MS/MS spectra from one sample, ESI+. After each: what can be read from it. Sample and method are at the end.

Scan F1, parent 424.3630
57.0695 -> I=557 "C4H9+"
85.1011 -> I=499 "C6H13+"
89.0593 -> I=1000
95.0859 -> I=602 "C7H11+"
133.0858 -> I=961
204.9865 -> I=430
246.3026 -> I=465
ID: [M+NH4]+ of C22H46O6; a weak lead is Laureth-5, CCCCCCCCCCCCOCCOCCOCCOCCOCCO or something close to it. Confidence 0.69. The spectrum may be mixed. Retention time: 3.0 min. CE 30.
Ranked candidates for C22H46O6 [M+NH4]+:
- Laureth-5, CCCCCCCCCCCCOCCOCCOCCOCCOCCO: 0.69
- none of these: 0.31

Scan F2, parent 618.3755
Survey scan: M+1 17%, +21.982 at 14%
184.0731 -> I=1000 "C5H15NO4P+"
431.3786 -> I=44
475.2581 -> I=37
534.4274 -> I=37
618.3831 -> I=59
ID: Tentative composition C31H57NO9P+. This ion alone may not settle the call. Confidence 0.68. Retention time: 3.0 min. CE 30.

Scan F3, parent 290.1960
101.0599 -> I=257 "C5H9O2+"
127.0752 -> I=346 "C7H11O2+"
169.0857 -> I=1000
227.1268 -> I=449 "C12H19O4+ (C2H9NO lost)"
ID: C14H28NO5+; most likely C14H24O5 as [M+NH4]+. No structure assigned. Confidence 0.77. The spectrum may be mixed. Retention time: 3.0 min. CE 30.

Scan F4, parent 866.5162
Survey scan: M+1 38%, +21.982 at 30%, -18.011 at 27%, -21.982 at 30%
104.1076 -> I=25
184.0521 -> I=37
184.0731 -> I=1000 "C5H15NO4P+"
185.0768 -> I=26
866.5214 -> I=25 "C46H77NO12P+ (precursor)"
ID: Tentative composition C46H77NO12P+. Confidence 0.62. Retention time: 3.0 min. CE 30.
Ranked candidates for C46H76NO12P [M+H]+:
- CCC=CCC(O)C=CC=CC=CC=CC(O)C(O)CCCC(=O)OCC(COP(=O)([O-])OCC[N+](C)(C)C)OC(=O)CCCCCCCCc1oc(CCC)c(C)c1C: 0.22
- CCC=CCC(O)C=CC=CC=CC=CC(O)C(O)CCCC(=O)OC(COC(=O)CCCCCCCCc1oc(CCC)c(C)c1C)COP(=O)([O-])OCC[N+](C)(C)C: 0.20
- none of these: 0.58

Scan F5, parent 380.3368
71.0857 -> I=1000 "C5H11+"
97.0648 -> I=857 "C6H9O+"
133.0867 -> I=850
226.0642 -> I=717
ID: [M+NH4]+ of C20H42O5; a weak lead is 3,6,9,12-Tetraoxatetracosan-1-ol, CCCCCCCCCCCCOCCOCCOCCOCCO or something close to it. Confidence 0.54. The spectrum may be mixed. Retention time: 3.0 min. CE 30.
Ranked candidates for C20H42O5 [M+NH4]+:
- 3,6,9,12-Tetraoxatetracosan-1-ol, CCCCCCCCCCCCOCCOCCOCCOCCO: 0.54
- none of these: 0.46

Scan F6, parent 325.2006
109.1013 -> I=670 "C8H13+"
123.0801 -> I=1000 "C8H11O+"
ID: The ion is C18H29O5+. A better scan would help confirm this. Confidence 0.96. The spectrum may be mixed. Retention time: 3.0 min. CE 30.
Ranked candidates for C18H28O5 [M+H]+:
- C=C(C)OC1OC2OC3(C)CCC4C(C)CCC(C1C)C24OO3: 0.04
- CC(=O)CC1OC2OC3(C)CCC4C(C)CCC(C1C)C24OO3: 0.03
- C=CCCCC1COCC1OC(=O)CC(C(=O)O)C1CCCC1: 0.03
- none of these: 0.90

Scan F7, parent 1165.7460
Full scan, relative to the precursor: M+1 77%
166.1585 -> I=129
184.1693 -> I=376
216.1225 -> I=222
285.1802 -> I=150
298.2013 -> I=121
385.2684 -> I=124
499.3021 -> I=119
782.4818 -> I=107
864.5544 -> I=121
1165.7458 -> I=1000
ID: Small ions: 166.1585 C11H20N+. Retention time: 3.0 min. CE 30.

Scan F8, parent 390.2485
66.9032 -> I=512
99.0438 -> I=883 "C5H7O2+"
123.1164 -> I=614 "C9H15+"
128.0114 -> I=530
137.0982 -> I=551
149.0235 -> I=1000 "C8H5O3+"
202.1066 -> I=687 "C9H16NO4+"
ID: Tentative composition C19H36NO7+. A better scan would help confirm this. Confidence 0.73. The spectrum may be mixed. Retention time: 3.0 min. CE 30.

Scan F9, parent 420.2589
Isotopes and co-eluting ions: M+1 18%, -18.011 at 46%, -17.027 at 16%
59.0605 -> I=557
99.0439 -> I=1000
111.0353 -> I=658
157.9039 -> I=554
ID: Tentative composition C20H38NO8+. A better scan would help confirm this. Much of the strong signal is not assigned to this ion. Retention time: 3.0 min. CE 30.

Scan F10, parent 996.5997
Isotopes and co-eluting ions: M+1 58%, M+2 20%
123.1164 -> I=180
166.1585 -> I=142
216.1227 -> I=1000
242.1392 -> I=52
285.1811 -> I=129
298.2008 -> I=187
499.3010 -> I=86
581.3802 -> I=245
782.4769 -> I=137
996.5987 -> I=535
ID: Small ions: 166.1585 C11H20N+, 123.1164 C9H15+. Retention time: 3.0 min. CE 30.

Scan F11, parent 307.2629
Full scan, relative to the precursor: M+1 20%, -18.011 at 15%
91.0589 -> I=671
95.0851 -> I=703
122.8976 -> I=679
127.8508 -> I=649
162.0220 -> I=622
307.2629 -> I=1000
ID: Tentative composition C20H35O2+. Much of the strong signal is not assigned to this ion. Retention time: 3.0 min. CE 30.

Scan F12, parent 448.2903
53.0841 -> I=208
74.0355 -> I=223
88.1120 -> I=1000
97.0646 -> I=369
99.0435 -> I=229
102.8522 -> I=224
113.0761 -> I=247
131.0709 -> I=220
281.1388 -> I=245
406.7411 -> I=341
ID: Small ions: 99.0435 C5H7O2+, 97.0646 C6H9O+, 88.1120 C5H14N+. The spectrum may be mixed. Retention time: 3.0 min. CE 30.

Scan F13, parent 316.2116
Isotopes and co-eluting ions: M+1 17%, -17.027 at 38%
90.9803 -> I=286
102.0909 -> I=592 "C5H12NO+"
111.0436 -> I=452 "C6H7O2+"
153.0907 -> I=269 "C9H13O2+"
171.0407 -> I=285
316.2120 -> I=1000 "C16H30NO5+ (precursor)"
ID: Tentative composition C16H30NO5+. Confidence 0.72. Retention time: 3.0 min. CE 30.

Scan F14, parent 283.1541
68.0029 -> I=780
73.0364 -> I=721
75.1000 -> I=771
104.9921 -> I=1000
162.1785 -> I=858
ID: The ion is C15H23O5+. A better scan would help confirm this. Much of the strong signal is not assigned to this ion. The spectrum may be mixed. Retention time: 3.0 min. CE 30.

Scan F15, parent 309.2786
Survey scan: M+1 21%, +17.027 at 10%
95.0853 -> I=451 "C7H11+"
109.1008 -> I=905 "C8H13+"
123.0811 -> I=855 "C8H11O+"
123.1163 -> I=933 "C9H15+"
135.9456 -> I=476
137.0966 -> I=458 "C9H13O+"
197.1904 -> I=1000 "C13H25O+"
221.1884 -> I=482
255.0351 -> I=455
309.2797 -> I=958 "C20H37O2+ (precursor)"
ID: Tentative composition C20H37O2+. Confidence 0.81. Retention time: 3.0 min. CE 30.
Ranked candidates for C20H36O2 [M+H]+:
- CCCC1(C)COC(C)(CCC2C(C)=CCCC2(C)C)OC1: 0.14
- CC1=C(CCC(C)CCCC(C)CC(=O)O)C(C)(C)CCC1: 0.12
- 3-methylbutyl (3S,6E)-3,7,11-trimethyldodeca-6,10-dienoate, CC(C)=CCCC(C)=CCCC(C)CC(=O)OCCC(C)C: 0.05
- none of these: 0.69

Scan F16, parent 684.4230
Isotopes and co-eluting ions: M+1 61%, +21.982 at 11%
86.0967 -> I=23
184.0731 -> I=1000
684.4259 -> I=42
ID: Unassigned. Retention time: 3.0 min. CE 30.

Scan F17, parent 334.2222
57.0335 -> I=516 "C3H5O+"
69.0699 -> I=470 "C5H9+"
97.0649 -> I=938 "C6H9O+"
99.0435 -> I=472 "C5H7O2+"
101.0598 -> I=653 "C5H9O2+"
109.0650 -> I=478 "C7H9O+"
111.0804 -> I=381 "C7H11O+"
113.0594 -> I=1000 "C6H9O2+"
115.0754 -> I=598 "C6H11O2+"
131.0700 -> I=526 "C6H11O3+"
ID: C16H32NO6+; most likely C16H28O6 as [M+NH4]+. No structure assigned. Confidence 0.74. The spectrum may be mixed. Retention time: 3.0 min. CE 30.

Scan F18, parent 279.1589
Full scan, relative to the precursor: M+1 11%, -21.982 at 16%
91.0940 -> I=37
149.0231 -> I=1000 "C8H5O3+"
258.2174 -> I=35
ID: Tentative composition C16H23O4+. Confidence 0.89. Retention time: 3.0 min. CE 30.
Ranked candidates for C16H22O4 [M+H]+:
- Dibutyl phthalate, CCCCOC(=O)c1ccccc1C(=O)OCCCC: 0.26
- Diisobutyl phthalate, CC(C)COC(=O)c1ccccc1C(=O)OCC(C)C: 0.05
- Octyl hydrogen phthalate, CCCCCCCCOC(=O)c1ccccc1C(=O)O: 0.04
- MEHP, CCCCC(CC)COC(=O)c1ccccc1C(=O)O: 0.03
- none of these: 0.62

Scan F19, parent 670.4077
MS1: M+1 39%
86.0961 -> I=25
154.9866 -> I=25
184.0522 -> I=50
184.0730 -> I=1000 "C5H15NO4P+"
359.0733 -> I=21
407.4445 -> I=21
635.5390 -> I=21
670.4087 -> I=40 "C35H61NO9P+ (precursor)"
ID: Tentative composition C35H61NO9P+. Confidence 0.84. Retention time: 3.0 min. CE 30.

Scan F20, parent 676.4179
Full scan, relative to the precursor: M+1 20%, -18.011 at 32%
86.0962 -> I=29
184.0731 -> I=1000 "C5H15NO4P+"
185.0771 -> I=24
676.4186 -> I=48 "C34H63NO10P+ (precursor)"
ID: Likely the lipid PC 26:3;O2 (C34H62NO10P, [M+H]+). Confidence 0.87. Retention time: 3.0 min. CE 30.

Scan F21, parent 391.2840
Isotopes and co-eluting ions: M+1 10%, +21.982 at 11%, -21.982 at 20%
97.0642 -> I=109 "C6H9O+"
120.1054 -> I=106
149.0232 -> I=1000 "C8H5O3+"
327.9284 -> I=87
ID: Tentative composition C24H39O4+. Confidence 0.68. Retention time: 3.0 min. CE 30.

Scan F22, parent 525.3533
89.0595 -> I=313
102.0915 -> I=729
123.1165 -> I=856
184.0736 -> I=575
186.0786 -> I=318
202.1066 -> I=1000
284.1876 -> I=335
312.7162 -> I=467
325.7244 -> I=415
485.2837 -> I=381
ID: Tentative formulas, best first: C28H49N2O7+ (score 0.64, explains 65%). If C28H49N2O7+: main product ions: 202.1066 C9H16NO4+, 123.1165 C9H15+, 102.0915 C5H12NO+. The spectrum may be mixed. Retention time: 3.0 min. CE 30.

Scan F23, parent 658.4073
86.0963 -> I=53 "C5H12N+"
89.0595 -> I=127
102.1275 -> I=154 "C6H16N+"
133.0862 -> I=97
139.0340 -> I=31
184.0732 -> I=1000 "C5H15NO4P+"
329.2003 -> I=34
475.3047 -> I=42 "C28H43O6+"
599.2964 -> I=51
ID: Tentatively the lipid PS O-28:4 (C34H60NO9P, [M+H]+). Confidence 0.56. The spectrum may be mixed. Retention time: 3.1 min. CE 30.

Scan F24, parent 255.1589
123.1163 -> I=969 "C9H15+"
159.1162 -> I=905 "C12H15+ (C2H8O4 lost)"
167.1064 -> I=1000 "C10H15O2+ (C4H8O2 lost)"
237.1831 -> I=962
ID: Tentative composition C14H23O4+. Confidence 0.81. The spectrum may be mixed. Retention time: 3.1 min. CE 30.

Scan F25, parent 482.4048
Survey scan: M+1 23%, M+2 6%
57.0699 -> I=161 "C4H9+"
71.0854 -> I=364 "C5H11+"
85.1009 -> I=266 "C6H13+"
88.1119 -> I=189
89.0595 -> I=1000
123.0409 -> I=117
133.0859 -> I=775
177.1128 -> I=247
243.8703 -> I=120
283.1758 -> I=469
ID: [M+NH4]+ of C25H52O7; a weak lead is CCCCCCCCCCCCCOCCOCCOCCOCCOCCOCCO or something close to it. Class: Organooxygen compounds. Confidence 0.51. Retention time: 3.1 min. CE 30.
Ranked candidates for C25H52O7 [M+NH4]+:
- CCCCCCCCCCCCCOCCOCCOCCOCCOCCOCCO: 0.30
- CCCCCCCCCCCC(C)OCCOCCOCCOCCOCCOCCO (in silico): 0.07
- none of these: 0.63

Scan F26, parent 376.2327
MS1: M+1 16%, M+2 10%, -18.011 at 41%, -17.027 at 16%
99.0437 -> I=1000 "C5H7O2+"
104.8742 -> I=821
113.0593 -> I=775 "C6H9O2+"
131.0695 -> I=706 "C6H11O3+"
225.8781 -> I=737
311.2423 -> I=689
ID: The ion is C18H34NO7+. A better scan would help confirm this. Confidence 0.93. Retention time: 3.1 min. CE 30.

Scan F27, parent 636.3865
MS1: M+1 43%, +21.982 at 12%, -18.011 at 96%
86.0961 -> I=25
137.1203 -> I=21
184.0731 -> I=1000 "C5H15NO4P+"
364.8804 -> I=21
636.3919 -> I=48 "C31H59NO10P+ (precursor)"
ID: Tentative composition C31H59NO10P+. Retention time: 3.1 min. CE 30.

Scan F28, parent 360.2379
57.0334 -> I=551 "C3H5O+"
87.0625 -> I=629
88.1119 -> I=1000 "C5H14N+"
123.0804 -> I=965 "C8H11O+"
ID: Tentative composition C18H34NO6+. A better scan would help confirm this. Confidence 0.90. The spectrum may be mixed. Retention time: 3.1 min. CE 30.

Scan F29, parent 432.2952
59.0606 -> I=365
88.1118 -> I=1000 "C5H14N+"
97.0642 -> I=323 "C6H9O+"
119.0853 -> I=581 "C9H11+"
156.0992 -> I=294
396.8569 -> I=306
ID: Tentative composition C22H42NO7+. A better scan would help confirm this. Confidence 0.71. The spectrum may be mixed. Retention time: 3.1 min. CE 30.

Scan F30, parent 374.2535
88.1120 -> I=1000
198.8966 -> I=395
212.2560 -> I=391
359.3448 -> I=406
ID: Tentative composition C19H36NO6+. A better scan would help confirm this. Much of the strong signal is not assigned to this ion. The spectrum may be mixed. Retention time: 3.1 min. CE 30.

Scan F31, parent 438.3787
57.0698 -> I=275 "C4H9+"
59.0603 -> I=231
85.1012 -> I=295 "C6H13+"
89.0594 -> I=1000
133.0862 -> I=968
239.1488 -> I=591 "C10H23O6+"
321.2780 -> I=210 "C21H37O2+"
421.3586 -> I=179
ID: C23H52NO6+; most likely C23H48O6 as [M+NH4]+. No structure assigned. Confidence 0.86. The spectrum may be mixed. Retention time: 3.1 min. CE 30.
Ranked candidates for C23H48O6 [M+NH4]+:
- 2-[2-[2-[2-(2-tridecoxyethoxy)ethoxy]ethoxy]ethoxy]ethanol, CCCCCCCCCCCCCOCCOCCOCCOCCOCCO: 0.13
- CCCCCCCCCCCC(C)OCCOCCOCCOCCOCCO (in silico): 0.08
- CCCCCCCC(CCCCC)OCCOCCOCCOCCOCCO: 0.03
- none of these: 0.76

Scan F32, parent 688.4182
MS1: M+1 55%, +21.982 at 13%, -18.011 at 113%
78.9821 -> I=22
88.1115 -> I=24
133.0852 -> I=28
168.1756 -> I=22
184.0523 -> I=52
184.0731 -> I=1000 "C5H15NO4P+"
185.0760 -> I=35
688.4221 -> I=40 "C35H63NO10P+ (precursor)"
ID: C35H63NO10P+; most likely C35H62NO10P as [M+H]+. No structure assigned. Confidence 0.84. Retention time: 3.1 min. CE 30.

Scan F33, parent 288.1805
88.0756 -> I=575 "C4H10NO+"
101.0598 -> I=184 "C5H9O2+"
106.0859 -> I=1000 "C4H12NO2+"
113.0595 -> I=233 "C6H9O2+"
128.9555 -> I=169
270.2786 -> I=295
ID: The ion is C14H26NO5+. A better scan would help confirm this. Confidence 0.91. The spectrum may be mixed. Retention time: 3.1 min. CE 30.

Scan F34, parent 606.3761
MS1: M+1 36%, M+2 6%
86.0962 -> I=29
184.0731 -> I=1000 "C5H15NO4P+"
606.3694 -> I=41 "C30H57NO9P+ (precursor)"
ID: Tentatively the lipid PC 22:2;O (C30H56NO9P, [M+H]+). Confidence 0.56. Retention time: 3.1 min. CE 30.

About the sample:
Source: Caenorhabditis elegans
Instrument: Thermo Orbitrap ID-X Tribrid
Material: whole worms (day 1 adults)
Genotype: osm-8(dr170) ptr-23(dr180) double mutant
Method: positive mode lipidomics, C18
Time: day 1 adult
Medium: NGM plates with OP50, 51 mM NaCl
Run details: sample source: C.Elegans tissue
Dataset: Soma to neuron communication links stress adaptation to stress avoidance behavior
